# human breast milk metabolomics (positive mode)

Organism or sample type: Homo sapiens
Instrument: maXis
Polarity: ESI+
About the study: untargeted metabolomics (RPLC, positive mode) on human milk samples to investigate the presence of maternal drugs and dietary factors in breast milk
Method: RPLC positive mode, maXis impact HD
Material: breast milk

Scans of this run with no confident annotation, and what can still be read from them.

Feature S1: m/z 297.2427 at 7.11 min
79.0563:152 81.0699:222[C6H9+] 91.0543:417[C7H7+] 95.0513:139 95.0848:367[C7H11+] 97.0656:216[C6H9O+] 99.0808:260[C6H11O+ loss of C12H22O2] 105.0690:606[C8H9+ loss of C10H24O3] 106.0725:239 107.0850:239[C8H11+ loss of C10H22O3] 111.0486:161 119.0848:719[C9H11+ loss of C9H22O3] 121.1000:180[C9H13+ loss of C9H20O3] 131.0879:320 139.1132:144[C9H15O+ loss of C9H18O2] 147.1155:999[C11H15+ loss of C7H18O3] 148.1197:211 157.1046:161 163.1120:189[C11H15O+ loss of C7H18O2] 163.1495:204[C12H19+ loss of C6H14O3] 165.1270:203[C11H17O+ loss of C7H16O2] 167.1445:168[C11H19O+ loss of C7H14O2] 173.1338:303 181.1567:180 243.2112:196[C18H27+ loss of 3 H2O] 261.2210:393[C18H29O+ loss of 2 H2O] 275.1531:449 293.1610:242
Interpretation: Ion C18H33O3+, likely [M+H]+ of C18H32O3; structure open.

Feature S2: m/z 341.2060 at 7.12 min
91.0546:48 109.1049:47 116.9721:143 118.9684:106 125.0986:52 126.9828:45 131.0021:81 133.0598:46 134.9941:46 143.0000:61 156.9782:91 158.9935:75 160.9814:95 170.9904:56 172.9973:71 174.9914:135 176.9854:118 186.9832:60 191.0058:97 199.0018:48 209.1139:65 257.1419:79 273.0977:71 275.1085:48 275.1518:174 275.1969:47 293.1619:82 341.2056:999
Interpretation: Fragments with one fitting formula: 91.0546 C7H7+. Possible markers: 91.0546 (benzyl or tropylium).

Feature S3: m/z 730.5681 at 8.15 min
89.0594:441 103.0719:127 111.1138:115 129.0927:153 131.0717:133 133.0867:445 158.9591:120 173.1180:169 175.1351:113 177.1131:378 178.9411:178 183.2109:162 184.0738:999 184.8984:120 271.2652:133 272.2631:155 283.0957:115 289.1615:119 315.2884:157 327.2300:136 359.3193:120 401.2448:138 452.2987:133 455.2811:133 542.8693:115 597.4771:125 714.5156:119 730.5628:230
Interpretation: Fragments with one fitting formula: 129.0927 C7H13O2+, 89.0594 C4H9O2+. Possible markers: 89.0594 (polyethylene glycol unit).

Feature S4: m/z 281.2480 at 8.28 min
91.0546:239[C7H7+ loss of C11H26O2] 93.0704:405[C7H9+ loss of C11H24O2] 95.0507:154[C6H7O+ loss of C12H26O] 95.0849:290[C7H11+ loss of C11H22O2] 96.0865:189 97.1122:112 105.0701:336[C8H9+ loss of C10H24O2] 106.0711:111 108.0869:166 109.1007:372[C8H13+ loss of C10H20O2] 111.1159:185[C8H15+ loss of C10H18O2] 119.0866:314[C9H11+ loss of C9H22O2] 121.0287:169 121.1023:356[C9H13+ loss of C9H20O2] 123.1180:146[C9H15+ loss of C9H18O2] 133.1012:422[C10H13+ loss of C8H20O2] 135.1167:156[C10H15+ loss of C8H18O2] 137.0960:174[C9H13O+ loss of C9H20O] 137.1349:121 139.1093:115 147.1179:200[C11H15+ loss of C7H18O2] 149.0240:999 151.1110:157[C10H15O+ loss of C8H18O] 161.1326:343 173.1336:124 189.1650:160 196.0853:174 245.2310:180
Interpretation: Composition C18H33O2+; not identified further.

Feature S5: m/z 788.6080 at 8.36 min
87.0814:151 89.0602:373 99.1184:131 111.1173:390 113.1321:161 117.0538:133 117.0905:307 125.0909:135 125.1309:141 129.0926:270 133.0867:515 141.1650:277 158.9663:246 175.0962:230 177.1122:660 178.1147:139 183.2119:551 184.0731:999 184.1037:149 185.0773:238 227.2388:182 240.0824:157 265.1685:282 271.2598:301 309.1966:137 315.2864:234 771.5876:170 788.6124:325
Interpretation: Neutral losses: NH3 to 771.5876. Fragments with one fitting formula: 141.1650 C10H21+, 129.0926 C7H13O2+, 117.0538 C5H9O3+, 113.1321 C8H17+, 111.1173 C8H15+, 99.1184 C7H15+, 89.0602 C4H9O2+. Possible markers: 89.0602 (polyethylene glycol unit).

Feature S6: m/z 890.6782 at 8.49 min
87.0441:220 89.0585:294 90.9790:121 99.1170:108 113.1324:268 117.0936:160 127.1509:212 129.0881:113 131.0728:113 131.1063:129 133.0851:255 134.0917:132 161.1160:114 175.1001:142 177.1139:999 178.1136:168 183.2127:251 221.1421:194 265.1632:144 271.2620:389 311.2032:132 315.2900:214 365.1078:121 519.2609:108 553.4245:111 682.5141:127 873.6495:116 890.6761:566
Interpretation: Neutral losses: NH3 to 873.6495. Fragments with one fitting formula: 113.1324 C8H17+, 99.1170 C7H15+, 89.0585 C4H9O2+, 87.0441 C4H7O2+. Possible markers: 89.0585 (polyethylene glycol unit).

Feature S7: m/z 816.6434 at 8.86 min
86.0958:94[C5H12N+] 87.0483:81 89.0629:143 102.0724:71 113.1314:91[C8H17+] 117.0916:136[C6H13O2+] 127.1472:125[C9H19+] 133.0854:138 141.1628:67[C10H21+] 146.0860:70 161.1221:72 175.0937:67 175.1392:72 177.1119:201 182.2056:69 183.2103:208[C13H27+] 184.0749:999 184.2155:67 257.2555:93 271.2582:94 284.8180:73 315.2860:133 320.7580:72 365.1036:77 509.4142:95[C31H58O3P+] 620.9047:70 729.4723:71 816.6469:137[precursor]
Interpretation: Tentatively the lipid PC 38:1 (C46H90NO8P, [M+H]+).

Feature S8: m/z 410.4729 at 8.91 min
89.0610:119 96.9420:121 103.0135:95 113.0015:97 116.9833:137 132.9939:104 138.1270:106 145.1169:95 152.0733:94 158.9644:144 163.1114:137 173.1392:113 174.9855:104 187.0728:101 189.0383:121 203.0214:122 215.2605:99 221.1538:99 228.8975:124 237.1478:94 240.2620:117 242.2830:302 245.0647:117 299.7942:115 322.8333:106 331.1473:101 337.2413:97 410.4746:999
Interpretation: Tentative composition C28H60N+. Some main peaks are unassigned, so the spectrum may be mixed.

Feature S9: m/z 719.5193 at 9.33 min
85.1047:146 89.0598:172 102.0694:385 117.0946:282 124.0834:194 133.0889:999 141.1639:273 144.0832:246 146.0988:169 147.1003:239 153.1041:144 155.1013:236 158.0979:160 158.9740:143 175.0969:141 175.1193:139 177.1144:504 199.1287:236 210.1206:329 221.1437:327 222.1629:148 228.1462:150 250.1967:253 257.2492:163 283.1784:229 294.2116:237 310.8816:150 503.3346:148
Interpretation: Fragments with one fitting formula: 153.1041 C8H13N2O+, 141.1639 C10H21+, 89.0598 C4H9O2+. Possible markers: 89.0598 (polyethylene glycol unit).

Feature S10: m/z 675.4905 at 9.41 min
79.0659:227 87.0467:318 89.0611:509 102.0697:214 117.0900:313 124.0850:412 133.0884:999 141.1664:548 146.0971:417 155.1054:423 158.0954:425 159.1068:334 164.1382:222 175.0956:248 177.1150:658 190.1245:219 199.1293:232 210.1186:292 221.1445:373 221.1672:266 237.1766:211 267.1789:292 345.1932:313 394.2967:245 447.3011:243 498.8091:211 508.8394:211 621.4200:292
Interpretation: Fragments with one fitting formula: 164.1382 C6H18N3O2+, 146.0971 C10H12N+, 89.0611 C4H9O2+. Possible markers: 89.0611 (polyethylene glycol unit).

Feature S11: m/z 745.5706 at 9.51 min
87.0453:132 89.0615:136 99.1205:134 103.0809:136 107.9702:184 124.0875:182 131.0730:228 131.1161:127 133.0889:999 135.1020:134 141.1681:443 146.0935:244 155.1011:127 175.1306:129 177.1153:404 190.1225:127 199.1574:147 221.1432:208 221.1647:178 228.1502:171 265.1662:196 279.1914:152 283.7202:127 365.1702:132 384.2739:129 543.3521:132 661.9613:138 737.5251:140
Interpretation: Fragments with one fitting formula: 135.1020 C6H15O3+, 89.0615 C4H9O2+, 87.0453 C4H7O2+.

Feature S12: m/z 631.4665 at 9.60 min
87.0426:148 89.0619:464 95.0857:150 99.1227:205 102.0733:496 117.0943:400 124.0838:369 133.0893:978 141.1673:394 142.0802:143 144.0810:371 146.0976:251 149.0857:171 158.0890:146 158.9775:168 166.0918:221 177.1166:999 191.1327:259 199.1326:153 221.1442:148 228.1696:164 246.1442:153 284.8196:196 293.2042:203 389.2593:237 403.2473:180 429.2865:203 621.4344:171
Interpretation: Fragments with one fitting formula: 146.0976 C10H12N+, 87.0426 C4H7O2+.

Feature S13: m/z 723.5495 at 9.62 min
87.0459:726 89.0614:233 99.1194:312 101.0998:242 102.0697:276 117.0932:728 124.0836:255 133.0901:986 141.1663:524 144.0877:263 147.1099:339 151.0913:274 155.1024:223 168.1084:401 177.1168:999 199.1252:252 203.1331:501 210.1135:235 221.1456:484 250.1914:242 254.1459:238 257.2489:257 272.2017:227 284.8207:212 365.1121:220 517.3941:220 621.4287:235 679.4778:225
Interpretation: Fragments with one fitting formula: 89.0614 C4H9O2+, 87.0459 C4H7O2+. Possible markers: 89.0614 (polyethylene glycol unit).

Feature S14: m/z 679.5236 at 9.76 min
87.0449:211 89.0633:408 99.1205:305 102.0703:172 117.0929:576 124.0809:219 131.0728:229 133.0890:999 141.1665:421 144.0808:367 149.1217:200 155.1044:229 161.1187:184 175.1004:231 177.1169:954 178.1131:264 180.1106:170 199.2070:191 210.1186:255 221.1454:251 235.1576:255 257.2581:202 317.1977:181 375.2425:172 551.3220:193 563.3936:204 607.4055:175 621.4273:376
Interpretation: Fragments with one fitting formula: 117.0929 C6H13O2+, 87.0449 C4H7O2+.

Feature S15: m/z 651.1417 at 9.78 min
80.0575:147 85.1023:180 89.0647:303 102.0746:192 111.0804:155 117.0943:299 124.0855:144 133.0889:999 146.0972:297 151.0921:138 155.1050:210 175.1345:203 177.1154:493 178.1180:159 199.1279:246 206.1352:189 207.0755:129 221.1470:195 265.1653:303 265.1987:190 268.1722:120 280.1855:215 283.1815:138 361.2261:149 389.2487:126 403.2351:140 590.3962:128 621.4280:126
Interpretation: Fragments with one fitting formula: 146.0972 C10H12N+, 85.1023 C6H13+.

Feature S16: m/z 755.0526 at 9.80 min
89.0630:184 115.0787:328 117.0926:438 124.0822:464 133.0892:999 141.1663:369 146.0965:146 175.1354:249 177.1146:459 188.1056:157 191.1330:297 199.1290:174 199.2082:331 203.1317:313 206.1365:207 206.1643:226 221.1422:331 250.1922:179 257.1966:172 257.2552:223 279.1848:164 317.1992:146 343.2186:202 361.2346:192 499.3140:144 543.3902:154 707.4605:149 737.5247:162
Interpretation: Fragments with one fitting formula: 117.0926 C6H13O2+.

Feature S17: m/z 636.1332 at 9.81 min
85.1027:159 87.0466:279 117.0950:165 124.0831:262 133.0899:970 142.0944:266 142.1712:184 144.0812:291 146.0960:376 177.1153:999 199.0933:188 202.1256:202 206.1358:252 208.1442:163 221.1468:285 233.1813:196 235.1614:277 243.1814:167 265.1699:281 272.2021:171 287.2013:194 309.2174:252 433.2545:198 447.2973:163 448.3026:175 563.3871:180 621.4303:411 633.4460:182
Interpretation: Fragments with one fitting formula: 144.0812 C10H10N+, 85.1027 C6H13+.

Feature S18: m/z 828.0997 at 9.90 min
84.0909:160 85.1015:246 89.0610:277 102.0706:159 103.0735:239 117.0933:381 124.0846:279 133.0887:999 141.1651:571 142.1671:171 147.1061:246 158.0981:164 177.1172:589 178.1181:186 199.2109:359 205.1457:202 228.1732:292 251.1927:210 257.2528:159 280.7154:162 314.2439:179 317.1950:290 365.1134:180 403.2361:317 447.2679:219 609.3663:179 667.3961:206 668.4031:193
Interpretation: Fragments with one fitting formula: 141.1651 C10H21+, 89.0610 C4H9O2+, 85.1015 C6H13+. Possible markers: 89.0610 (polyethylene glycol unit).

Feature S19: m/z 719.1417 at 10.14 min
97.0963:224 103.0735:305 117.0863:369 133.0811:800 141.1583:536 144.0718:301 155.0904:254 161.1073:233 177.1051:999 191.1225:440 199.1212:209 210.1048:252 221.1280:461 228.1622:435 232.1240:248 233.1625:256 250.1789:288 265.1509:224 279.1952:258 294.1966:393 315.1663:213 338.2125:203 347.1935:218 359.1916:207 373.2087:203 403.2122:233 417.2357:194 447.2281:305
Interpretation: No confident match or formula.

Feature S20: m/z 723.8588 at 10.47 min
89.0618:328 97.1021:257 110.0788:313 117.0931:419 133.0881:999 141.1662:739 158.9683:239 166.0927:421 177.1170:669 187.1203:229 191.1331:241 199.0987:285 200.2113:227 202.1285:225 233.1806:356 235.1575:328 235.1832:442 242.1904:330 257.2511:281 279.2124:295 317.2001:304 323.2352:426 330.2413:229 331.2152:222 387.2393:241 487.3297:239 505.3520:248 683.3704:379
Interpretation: Fragments with one fitting formula: 97.1021 C7H13+.

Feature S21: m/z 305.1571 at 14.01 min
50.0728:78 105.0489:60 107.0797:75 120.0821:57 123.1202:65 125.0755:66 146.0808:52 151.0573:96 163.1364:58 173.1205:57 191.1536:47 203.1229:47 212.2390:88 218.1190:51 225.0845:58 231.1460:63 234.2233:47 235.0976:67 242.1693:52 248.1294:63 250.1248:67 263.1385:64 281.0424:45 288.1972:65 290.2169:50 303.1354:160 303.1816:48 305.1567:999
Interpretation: Fragments with one fitting formula: 146.0808 C6H12NO3+.
